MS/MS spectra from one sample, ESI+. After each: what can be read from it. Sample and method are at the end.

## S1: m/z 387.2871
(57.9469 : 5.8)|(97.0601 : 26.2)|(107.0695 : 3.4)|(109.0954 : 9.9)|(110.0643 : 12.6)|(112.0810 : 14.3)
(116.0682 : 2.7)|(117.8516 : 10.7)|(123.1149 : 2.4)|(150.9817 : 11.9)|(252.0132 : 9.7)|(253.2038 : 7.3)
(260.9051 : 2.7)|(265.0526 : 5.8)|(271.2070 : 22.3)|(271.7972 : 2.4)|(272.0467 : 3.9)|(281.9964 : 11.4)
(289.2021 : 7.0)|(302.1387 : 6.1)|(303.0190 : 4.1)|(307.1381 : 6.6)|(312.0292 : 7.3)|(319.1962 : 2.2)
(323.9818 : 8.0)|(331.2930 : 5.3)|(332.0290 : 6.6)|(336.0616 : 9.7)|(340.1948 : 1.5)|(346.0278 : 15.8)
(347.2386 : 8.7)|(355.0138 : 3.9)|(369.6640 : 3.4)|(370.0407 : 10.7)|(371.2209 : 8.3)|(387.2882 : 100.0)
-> Best ion formula, uncertain: C25H39O3+. This scan alone may not settle the call. tR 6.1 min.

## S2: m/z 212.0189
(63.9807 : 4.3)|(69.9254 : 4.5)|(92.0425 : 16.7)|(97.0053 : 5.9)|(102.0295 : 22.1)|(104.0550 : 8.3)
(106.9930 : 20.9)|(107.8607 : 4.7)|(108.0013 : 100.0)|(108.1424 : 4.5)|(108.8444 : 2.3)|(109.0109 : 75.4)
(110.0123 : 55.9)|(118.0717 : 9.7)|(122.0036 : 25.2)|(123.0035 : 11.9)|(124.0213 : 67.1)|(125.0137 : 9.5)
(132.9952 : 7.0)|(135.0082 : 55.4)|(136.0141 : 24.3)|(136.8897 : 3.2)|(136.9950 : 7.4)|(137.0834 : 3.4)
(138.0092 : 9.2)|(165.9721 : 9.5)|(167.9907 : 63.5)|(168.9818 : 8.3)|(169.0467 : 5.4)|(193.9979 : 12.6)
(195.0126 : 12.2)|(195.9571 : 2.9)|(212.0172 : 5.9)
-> C9H10NOS2+; most likely C9H9NOS2 as [M+H]+. No structure assigned. Much of the strong signal is not assigned to this ion. tR 7.8 min.

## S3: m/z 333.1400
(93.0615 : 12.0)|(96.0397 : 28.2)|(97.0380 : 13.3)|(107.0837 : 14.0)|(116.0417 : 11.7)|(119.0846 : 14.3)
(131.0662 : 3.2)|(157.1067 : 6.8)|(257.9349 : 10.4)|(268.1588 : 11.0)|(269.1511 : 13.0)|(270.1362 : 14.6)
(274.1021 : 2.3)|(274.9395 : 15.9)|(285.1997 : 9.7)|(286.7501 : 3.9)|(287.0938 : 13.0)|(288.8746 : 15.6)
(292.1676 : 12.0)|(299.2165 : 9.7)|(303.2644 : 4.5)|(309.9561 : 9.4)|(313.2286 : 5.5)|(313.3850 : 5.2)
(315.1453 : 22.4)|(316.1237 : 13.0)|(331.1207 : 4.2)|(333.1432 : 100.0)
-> Fragments with one fitting formula: 157.1067 C6H13N4O+, 119.0846 C9H11+. tR 7.2 min.

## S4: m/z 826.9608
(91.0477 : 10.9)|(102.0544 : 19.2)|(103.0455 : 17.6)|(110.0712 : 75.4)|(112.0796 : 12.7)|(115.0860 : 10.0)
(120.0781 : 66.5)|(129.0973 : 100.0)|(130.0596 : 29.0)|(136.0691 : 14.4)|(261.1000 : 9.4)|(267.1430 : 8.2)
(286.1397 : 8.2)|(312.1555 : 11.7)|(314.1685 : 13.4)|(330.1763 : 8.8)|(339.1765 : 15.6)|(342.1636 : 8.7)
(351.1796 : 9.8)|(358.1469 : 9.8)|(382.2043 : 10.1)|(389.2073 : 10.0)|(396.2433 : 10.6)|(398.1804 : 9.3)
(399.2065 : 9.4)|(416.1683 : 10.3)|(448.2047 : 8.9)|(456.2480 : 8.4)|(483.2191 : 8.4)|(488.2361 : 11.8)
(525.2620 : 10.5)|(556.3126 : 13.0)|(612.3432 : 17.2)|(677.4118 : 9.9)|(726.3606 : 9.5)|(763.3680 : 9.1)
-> Fragments with one fitting formula: 115.0860 C5H11N2O+, 102.0544 C4H8NO2+. tR 7.8 min.

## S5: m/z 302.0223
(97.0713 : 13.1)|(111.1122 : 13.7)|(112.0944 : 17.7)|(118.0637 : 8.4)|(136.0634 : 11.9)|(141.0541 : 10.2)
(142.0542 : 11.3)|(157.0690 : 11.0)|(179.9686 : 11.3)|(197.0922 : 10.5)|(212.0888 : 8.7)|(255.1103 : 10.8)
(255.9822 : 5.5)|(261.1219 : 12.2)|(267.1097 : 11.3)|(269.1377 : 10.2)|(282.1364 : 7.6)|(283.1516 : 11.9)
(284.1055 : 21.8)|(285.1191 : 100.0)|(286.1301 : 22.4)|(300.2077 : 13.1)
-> Unknown. tR 8.0 min.

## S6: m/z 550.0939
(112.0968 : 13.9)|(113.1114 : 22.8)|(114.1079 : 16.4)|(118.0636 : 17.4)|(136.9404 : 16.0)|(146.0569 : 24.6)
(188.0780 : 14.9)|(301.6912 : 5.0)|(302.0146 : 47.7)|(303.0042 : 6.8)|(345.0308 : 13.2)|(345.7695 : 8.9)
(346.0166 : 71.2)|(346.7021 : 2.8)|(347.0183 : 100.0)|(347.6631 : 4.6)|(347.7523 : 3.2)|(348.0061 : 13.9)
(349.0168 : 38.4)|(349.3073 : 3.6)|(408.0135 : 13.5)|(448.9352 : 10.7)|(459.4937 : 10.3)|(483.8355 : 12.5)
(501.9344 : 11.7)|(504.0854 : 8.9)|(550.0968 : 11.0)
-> Precursor loses C8H13NO5 to 347.0183. Fragments with one fitting formula: 118.0636 C8H8N+. tR 4.5 min.

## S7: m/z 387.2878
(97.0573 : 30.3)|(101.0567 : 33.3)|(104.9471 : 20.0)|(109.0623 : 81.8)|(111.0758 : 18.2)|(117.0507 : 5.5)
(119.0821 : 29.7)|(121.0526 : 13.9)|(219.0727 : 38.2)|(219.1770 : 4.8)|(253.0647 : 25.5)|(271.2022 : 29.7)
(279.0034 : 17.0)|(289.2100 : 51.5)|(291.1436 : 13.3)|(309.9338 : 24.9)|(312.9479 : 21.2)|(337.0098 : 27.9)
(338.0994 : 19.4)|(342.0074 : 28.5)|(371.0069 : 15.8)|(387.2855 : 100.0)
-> Best ion formula, uncertain: C25H39O3+. This scan alone may not settle the call. Much of the strong signal is not assigned to this ion. tR 5.0 min.

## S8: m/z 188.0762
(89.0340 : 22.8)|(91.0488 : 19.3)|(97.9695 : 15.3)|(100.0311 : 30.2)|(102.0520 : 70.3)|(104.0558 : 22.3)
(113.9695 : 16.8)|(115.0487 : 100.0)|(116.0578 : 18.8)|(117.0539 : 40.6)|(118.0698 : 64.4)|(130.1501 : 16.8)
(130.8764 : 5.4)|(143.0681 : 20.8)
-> Fragments with one fitting formula: 115.0487 C4H7N2O2+. tR 4.4 min.

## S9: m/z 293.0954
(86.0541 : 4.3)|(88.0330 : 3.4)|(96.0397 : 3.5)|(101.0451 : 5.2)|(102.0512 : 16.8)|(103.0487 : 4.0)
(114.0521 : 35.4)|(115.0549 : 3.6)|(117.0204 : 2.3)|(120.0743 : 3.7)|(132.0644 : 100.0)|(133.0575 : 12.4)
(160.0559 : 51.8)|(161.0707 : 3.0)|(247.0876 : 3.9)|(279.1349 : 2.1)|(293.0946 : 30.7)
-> Best ion formula, uncertain: C10H17N2O8+. This scan alone may not settle the call. tR 5.6 min.

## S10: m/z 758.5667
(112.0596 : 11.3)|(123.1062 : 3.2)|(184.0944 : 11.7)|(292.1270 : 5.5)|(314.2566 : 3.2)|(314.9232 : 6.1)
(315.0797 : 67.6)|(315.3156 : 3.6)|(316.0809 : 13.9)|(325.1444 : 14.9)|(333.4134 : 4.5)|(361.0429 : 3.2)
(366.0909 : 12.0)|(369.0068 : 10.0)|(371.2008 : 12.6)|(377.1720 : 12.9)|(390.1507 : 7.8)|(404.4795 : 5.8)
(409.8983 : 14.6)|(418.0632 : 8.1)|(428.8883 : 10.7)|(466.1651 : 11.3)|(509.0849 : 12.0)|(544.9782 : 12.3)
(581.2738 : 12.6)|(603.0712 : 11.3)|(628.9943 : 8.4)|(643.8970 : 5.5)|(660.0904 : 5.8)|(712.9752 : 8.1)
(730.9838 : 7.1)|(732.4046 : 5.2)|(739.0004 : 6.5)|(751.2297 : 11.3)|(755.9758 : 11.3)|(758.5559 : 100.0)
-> Best ion formula, uncertain: C42H81NO8P+. This scan alone may not settle the call. tR 7.1 min.

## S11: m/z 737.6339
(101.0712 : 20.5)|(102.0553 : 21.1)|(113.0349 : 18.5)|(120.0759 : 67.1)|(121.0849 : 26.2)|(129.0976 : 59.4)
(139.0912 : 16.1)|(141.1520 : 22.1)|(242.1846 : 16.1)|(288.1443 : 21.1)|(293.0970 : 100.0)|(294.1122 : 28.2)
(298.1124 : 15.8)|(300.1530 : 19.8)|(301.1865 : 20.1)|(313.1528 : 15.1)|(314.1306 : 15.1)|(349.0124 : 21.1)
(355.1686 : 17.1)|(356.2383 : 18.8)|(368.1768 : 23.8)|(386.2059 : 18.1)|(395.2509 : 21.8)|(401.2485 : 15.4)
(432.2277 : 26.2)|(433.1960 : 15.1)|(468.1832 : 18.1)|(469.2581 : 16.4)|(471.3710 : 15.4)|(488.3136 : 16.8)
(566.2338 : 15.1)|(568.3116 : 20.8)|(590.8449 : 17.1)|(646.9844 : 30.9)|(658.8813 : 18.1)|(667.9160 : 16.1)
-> Fragments with one fitting formula: 121.0849 C5H13O3+, 102.0553 C4H8NO2+, 101.0712 C4H9N2O+. tR 7.5 min.

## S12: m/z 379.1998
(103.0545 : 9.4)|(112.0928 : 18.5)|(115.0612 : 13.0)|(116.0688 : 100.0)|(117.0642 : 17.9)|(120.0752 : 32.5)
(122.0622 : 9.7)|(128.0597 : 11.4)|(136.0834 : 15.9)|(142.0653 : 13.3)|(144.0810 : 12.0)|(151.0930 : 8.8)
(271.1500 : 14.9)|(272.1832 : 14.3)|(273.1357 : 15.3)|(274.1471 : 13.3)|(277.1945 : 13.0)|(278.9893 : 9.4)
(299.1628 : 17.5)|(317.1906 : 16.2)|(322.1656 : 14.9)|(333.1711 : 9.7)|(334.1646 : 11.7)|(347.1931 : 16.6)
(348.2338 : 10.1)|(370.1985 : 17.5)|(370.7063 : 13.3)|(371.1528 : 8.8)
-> Fragments with one fitting formula: 142.0653 C10H8N+, 117.0642 C4H9N2O2+, 103.0545 C8H7+. tR 5.7 min.

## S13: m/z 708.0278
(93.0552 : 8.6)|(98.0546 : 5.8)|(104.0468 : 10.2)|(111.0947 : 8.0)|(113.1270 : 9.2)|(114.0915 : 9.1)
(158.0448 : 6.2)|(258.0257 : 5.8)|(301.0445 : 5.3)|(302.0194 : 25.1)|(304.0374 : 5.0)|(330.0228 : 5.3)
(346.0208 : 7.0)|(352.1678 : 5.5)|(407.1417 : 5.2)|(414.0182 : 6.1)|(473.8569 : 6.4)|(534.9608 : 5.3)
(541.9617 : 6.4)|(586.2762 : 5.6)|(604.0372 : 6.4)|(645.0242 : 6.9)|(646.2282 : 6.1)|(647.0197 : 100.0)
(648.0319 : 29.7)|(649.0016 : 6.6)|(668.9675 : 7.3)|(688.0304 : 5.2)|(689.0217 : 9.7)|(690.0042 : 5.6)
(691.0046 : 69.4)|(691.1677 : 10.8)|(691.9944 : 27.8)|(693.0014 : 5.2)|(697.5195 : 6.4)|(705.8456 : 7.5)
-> Precursor loses NH3 to 691.0046. Fragments with one fitting formula: 114.0915 C6H12NO+. tR 6.6 min.

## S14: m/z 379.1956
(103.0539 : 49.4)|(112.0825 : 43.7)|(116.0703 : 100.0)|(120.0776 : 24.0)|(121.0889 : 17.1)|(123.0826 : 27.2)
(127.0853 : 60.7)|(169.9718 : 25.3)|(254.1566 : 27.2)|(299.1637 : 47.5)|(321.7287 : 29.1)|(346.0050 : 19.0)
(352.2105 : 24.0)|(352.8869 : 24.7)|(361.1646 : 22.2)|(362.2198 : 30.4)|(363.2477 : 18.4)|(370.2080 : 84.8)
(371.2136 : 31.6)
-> Fragments with one fitting formula: 116.0703 C5H10NO2+, 103.0539 C8H7+. tR 5.6 min.

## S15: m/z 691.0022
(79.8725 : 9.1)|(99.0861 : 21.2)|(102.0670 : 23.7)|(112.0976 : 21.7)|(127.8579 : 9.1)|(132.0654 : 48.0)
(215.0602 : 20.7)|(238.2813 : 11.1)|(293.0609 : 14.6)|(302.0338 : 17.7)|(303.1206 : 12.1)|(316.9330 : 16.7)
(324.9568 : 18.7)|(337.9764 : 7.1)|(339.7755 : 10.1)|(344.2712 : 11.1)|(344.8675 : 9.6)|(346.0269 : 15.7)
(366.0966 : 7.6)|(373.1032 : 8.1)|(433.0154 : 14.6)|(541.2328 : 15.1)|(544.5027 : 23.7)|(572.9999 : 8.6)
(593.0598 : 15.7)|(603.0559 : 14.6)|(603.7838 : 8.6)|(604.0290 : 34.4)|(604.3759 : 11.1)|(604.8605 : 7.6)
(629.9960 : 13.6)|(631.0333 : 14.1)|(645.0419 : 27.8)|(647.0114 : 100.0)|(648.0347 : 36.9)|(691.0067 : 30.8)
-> Precursor loses CO2 to 647.0114. Fragments with one fitting formula: 132.0654 C5H10NO3+. tR 4.2 min.

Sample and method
Organism: Homo sapiens
Mass spectrometer: micrOTOF-Q II
Title: Study on the metabolomics and lipidomics approach of cells infected by SARS-CoV-2 virus
Repository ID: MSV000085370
